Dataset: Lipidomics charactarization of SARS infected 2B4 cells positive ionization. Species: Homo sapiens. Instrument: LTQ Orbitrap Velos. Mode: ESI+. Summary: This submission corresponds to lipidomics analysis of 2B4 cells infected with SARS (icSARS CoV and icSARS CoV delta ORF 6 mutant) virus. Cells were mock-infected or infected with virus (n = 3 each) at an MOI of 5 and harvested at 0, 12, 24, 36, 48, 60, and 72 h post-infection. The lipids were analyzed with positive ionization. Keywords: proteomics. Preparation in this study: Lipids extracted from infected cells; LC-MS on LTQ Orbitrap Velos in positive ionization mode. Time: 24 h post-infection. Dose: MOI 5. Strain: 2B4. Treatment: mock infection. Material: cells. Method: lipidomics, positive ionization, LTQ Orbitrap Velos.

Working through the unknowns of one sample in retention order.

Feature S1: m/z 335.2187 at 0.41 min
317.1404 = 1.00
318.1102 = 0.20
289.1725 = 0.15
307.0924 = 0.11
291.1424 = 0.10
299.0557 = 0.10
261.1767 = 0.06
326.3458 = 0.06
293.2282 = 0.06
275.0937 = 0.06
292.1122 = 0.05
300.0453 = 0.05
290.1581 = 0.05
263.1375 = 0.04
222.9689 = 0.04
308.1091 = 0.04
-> Ion formula probably C20H31O4+. Much of the strong signal is not assigned to this ion.

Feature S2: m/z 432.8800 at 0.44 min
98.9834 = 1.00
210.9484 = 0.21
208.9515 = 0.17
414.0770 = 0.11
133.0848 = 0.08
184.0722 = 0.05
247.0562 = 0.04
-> Likely inorganic or metal-containing ion. Confidence 0.80.

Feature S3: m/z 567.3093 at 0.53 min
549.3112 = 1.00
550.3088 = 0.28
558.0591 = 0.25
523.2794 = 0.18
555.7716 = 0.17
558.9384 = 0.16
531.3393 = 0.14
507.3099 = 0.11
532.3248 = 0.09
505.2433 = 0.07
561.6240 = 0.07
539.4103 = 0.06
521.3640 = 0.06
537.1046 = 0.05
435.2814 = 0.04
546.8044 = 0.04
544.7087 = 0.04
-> Ion formula probably C28H48NaO10+. Much of the strong signal is not assigned to this ion.

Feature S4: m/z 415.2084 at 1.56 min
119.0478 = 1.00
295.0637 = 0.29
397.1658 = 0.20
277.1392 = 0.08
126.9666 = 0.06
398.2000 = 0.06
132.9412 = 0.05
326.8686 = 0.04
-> Ion formula probably C24H31O6+. Confidence 0.55.
Fragment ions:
  119.0478: C8H7O+
Possible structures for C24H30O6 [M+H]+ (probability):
  Cc1cccc(C(=O)OOC(C)(C)CCC(C)(C)OOC(=O)c2cccc(C)c2)c1 (0.19)
  something else (0.81)

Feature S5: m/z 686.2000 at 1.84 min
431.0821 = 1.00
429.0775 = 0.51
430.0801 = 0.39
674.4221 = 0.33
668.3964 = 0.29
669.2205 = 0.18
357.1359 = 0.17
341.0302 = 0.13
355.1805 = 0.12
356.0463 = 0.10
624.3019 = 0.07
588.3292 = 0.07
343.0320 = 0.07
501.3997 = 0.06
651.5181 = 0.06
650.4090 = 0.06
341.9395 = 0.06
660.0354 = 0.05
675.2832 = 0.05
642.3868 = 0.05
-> Candidate ion formulas, none certain: C31H37NNaO15+ (score 0.21, explains 52%).

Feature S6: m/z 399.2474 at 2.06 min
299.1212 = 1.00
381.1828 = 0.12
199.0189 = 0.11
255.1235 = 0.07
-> Composition C18H40O7P+; not identified further. A better scan would help confirm this. Much of the strong signal is not assigned to this ion.

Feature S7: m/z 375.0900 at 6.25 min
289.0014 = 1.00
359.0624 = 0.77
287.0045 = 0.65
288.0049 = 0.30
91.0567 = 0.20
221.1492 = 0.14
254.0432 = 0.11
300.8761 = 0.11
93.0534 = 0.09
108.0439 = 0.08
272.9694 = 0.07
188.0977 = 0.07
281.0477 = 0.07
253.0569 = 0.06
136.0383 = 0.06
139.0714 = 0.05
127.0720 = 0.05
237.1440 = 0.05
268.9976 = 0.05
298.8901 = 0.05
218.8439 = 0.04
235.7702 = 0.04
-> Low-mass fragments fit 108.0439 C6H6NO+, 93.0534 C3H9O3+.

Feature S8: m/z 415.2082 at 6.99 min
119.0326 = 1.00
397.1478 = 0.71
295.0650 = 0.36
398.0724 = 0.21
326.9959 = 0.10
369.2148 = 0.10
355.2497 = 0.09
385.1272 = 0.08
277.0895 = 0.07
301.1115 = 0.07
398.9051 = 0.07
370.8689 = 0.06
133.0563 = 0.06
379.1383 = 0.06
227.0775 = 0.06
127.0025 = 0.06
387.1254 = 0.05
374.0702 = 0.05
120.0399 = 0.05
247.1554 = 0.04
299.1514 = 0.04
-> Ion formula probably C24H31O6+. Much of the strong signal is not assigned to this ion.

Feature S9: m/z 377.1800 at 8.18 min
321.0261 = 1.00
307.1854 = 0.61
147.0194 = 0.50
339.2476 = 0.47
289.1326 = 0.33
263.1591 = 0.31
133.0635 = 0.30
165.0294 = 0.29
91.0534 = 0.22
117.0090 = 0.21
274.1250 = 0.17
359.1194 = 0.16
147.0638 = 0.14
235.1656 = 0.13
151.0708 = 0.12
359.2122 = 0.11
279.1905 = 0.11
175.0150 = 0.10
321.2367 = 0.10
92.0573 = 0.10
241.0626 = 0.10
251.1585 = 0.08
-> Low-mass fragments fit 91.0534 C7H7+. Possible markers: 91.0534 (benzyl or tropylium).

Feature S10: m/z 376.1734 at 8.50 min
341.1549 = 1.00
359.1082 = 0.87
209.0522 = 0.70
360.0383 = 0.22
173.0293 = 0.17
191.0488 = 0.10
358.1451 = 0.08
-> Ion formula probably C20H26NO6+. A better scan would help confirm this. Much of the strong signal is not assigned to this ion.

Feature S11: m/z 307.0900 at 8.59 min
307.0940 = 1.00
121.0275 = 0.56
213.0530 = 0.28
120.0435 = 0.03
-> Candidate ion formulas, none certain: C14H15N2O6+ (score 0.90, explains 73%). If right, neutral C14H14N2O6, [M+H]+. Under C14H15N2O6+: fragments: 213.0530 C13H9O3+, 121.0275 C7H5O2+, 120.0435 C7H6NO+.

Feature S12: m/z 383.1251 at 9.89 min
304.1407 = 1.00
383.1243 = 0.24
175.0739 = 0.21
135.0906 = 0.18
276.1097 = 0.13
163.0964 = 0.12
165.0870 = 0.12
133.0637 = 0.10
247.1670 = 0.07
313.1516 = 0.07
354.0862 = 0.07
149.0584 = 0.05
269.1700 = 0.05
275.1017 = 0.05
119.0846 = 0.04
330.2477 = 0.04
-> Low-mass fragments fit 163.0964 C8H11N4+, 135.0906 C8H11N2+. Candidate ion formulas, none certain: C18H19N6O2S+ (score 0.14, explains 82%).

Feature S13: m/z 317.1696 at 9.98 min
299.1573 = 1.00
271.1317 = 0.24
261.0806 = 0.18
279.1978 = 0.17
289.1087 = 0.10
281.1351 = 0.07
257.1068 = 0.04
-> Candidate ion formulas, none certain: C15H29N2OS2+ (score 0.15, explains 29%).

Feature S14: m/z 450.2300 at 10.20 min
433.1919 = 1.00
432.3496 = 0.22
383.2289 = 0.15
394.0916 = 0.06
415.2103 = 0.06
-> Candidate ion formulas, none certain: C20H36NO10+ (score 0.13, explains 37%).

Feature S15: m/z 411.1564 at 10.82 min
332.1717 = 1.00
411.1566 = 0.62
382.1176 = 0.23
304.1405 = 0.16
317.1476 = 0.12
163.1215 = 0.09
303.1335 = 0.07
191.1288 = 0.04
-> Tentatively CCN(CC)c1ccc(N=Nc2c(C#N)cc(C)cc2C#N)c(NS(C)(=O)=O)c1 (C20H22N6O2S, [M+H]+). Confidence 0.65.
Fragment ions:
  163.1215: C10H15N2+
  303.1335: C17H15N6+
  304.1405: C17H16N6+•
  317.1476: C18H17N6+ loss of C2H6O2S
  332.1717: C19H20N6+•
  382.1176: C18H18N6O2S+•
  411.1566: precursor
Possible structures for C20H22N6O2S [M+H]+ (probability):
  CCN(CC)c1ccc(N=Nc2c(C#N)cc(C)cc2C#N)c(NS(C)(=O)=O)c1 (0.65)
  something else (0.35)

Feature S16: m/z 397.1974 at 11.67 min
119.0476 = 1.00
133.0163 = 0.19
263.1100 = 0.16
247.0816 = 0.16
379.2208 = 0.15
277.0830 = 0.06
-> Ion formula probably C24H29O5+. Confidence 0.54.
Fragment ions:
  119.0476: C8H7O+

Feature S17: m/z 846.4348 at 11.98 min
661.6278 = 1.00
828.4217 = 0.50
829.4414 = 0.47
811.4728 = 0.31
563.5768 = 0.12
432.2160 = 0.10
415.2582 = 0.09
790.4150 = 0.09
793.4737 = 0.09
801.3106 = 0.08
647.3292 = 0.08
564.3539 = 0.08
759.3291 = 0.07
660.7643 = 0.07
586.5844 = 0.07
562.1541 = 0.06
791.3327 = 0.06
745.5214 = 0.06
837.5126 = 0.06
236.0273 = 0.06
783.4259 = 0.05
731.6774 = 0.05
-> Ion formula probably C48H64NO12+. Another ion of the same compound would help confirm this.

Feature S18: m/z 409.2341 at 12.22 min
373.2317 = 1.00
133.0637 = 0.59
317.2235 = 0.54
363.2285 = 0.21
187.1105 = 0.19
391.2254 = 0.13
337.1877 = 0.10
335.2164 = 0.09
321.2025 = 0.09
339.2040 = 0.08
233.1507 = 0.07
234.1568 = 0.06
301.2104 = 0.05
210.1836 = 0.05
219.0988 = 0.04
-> Ion formula probably C26H33O4+. Confidence 0.57.
Fragment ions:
  133.0637: C9H9O+
  187.1105: C13H15O+
  219.0988: C13H15O3+
  233.1507: C15H21O2+
  317.2235: C24H29+ loss of C2H4O4
  321.2025: C19H29O4+ loss of C7H4
  363.2285: C25H31O2+ loss of CH2O2
  391.2254: C26H31O3+ loss of H2O
Possible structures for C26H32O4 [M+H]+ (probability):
  Nimbocinol, CC1(C)C(=O)C=CC2(C)C1CC(O)C1(C)C3=CC(=O)C(c4ccoc4)C3(C)CCC21 (0.32)
  something else (0.68)

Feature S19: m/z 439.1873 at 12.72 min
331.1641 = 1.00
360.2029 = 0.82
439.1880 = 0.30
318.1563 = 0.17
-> Ion C22H27N6O2S+, likely [M+H]+ of C22H26N6O2S; structure open. Confidence 0.76.
Fragment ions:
  331.1641: C19H19N6+
  360.2029: C21H24N6+•
  439.1880: precursor

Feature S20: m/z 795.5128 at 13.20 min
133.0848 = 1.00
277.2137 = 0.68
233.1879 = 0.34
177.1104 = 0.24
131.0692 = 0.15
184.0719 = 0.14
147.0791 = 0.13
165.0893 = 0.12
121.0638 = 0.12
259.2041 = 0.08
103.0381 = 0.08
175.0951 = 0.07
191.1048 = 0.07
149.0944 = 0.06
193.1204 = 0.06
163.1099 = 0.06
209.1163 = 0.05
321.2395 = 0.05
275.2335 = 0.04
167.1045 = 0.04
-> Low-mass fragments fit 133.0848 C6H13O3+, 131.0692 C6H11O3+, 121.0638 C8H9O+, 103.0381 C4H7O3+. Possible markers: 133.0848 (polyethylene glycol unit).

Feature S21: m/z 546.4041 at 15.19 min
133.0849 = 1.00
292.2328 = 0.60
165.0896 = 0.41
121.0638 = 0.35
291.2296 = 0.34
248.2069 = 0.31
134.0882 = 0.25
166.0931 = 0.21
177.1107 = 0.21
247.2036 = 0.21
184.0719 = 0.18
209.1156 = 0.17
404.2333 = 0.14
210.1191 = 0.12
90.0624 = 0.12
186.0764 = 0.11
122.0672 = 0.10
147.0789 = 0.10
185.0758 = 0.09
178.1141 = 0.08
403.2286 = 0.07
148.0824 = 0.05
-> Low-mass fragments fit 133.0849 C6H13O3+, 121.0638 C8H9O+. Possible markers: 133.0849 (polyethylene glycol unit).

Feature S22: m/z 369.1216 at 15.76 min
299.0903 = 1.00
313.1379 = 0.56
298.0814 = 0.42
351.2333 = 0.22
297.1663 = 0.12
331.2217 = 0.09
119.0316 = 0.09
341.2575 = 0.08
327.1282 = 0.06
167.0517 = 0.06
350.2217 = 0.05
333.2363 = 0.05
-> Composition C21H22O4P+; not identified further. A better scan would help confirm this.
